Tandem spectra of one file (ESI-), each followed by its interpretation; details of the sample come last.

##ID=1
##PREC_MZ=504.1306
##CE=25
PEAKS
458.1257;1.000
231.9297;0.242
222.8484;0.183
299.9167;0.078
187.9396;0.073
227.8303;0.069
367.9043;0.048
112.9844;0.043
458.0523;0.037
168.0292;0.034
Neutral losses: CH2O2 to 458.1257. Candidate ion formulas, none certain: C24H26NO9S- (score 0.46, explains 48%). Retention 19.9 min.

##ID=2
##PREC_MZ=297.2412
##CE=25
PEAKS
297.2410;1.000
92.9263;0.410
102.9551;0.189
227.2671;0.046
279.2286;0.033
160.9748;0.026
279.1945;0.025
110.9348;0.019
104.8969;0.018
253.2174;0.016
Reads as inorganic or metal-containing ion. Estimated probability 0.80. Retention 20.3 min.

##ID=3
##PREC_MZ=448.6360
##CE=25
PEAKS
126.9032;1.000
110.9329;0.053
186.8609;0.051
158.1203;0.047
Reads as inorganic or metal-containing ion. Estimated probability 0.65. Retention 20.3 min.

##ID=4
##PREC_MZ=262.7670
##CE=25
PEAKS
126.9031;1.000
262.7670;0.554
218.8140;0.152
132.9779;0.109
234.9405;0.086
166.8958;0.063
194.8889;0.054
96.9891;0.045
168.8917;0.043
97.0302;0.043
Reads as inorganic or metal-containing ion. Estimated probability 0.80. Retention 22.4 min.

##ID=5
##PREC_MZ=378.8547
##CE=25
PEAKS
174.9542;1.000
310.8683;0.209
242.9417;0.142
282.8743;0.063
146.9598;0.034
Reads as inorganic or metal-containing ion. Estimated probability 0.80. The spectrum may be mixed. Retention 22.7 min.

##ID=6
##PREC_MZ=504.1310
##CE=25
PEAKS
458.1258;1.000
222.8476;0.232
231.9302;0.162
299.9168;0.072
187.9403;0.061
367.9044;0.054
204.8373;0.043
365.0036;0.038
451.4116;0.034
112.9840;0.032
Neutral losses: CH2O2 to 458.1258. Candidate ion formulas, none certain: C24H26NO9S- (score 0.62, explains 46%). Retention 19.5 min.

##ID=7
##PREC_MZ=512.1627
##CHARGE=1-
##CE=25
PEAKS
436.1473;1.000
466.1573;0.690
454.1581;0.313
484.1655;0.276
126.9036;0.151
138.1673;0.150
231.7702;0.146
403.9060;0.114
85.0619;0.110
Neutral losses: CH2O2 to 466.1573. Candidate ion formulas, none certain: C29H26N3O4S- (score 0.12, explains 61%). Retention 19.3 min.

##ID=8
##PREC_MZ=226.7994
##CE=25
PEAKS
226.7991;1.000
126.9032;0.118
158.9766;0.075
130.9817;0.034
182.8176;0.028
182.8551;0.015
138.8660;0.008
Reads as inorganic or metal-containing ion. Estimated probability 0.80. Retention 20.9 min.

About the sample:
Species: Mus musculus
Acquired on: Thermo Q Exactive Plus Orbitrap
Genotype: LBP overexpression knock-in (LBP KI/KI)
Method: negative mode, reversed phase C18
Material: liver
Treatment: high-fat diet
Time: 16 weeks
Sample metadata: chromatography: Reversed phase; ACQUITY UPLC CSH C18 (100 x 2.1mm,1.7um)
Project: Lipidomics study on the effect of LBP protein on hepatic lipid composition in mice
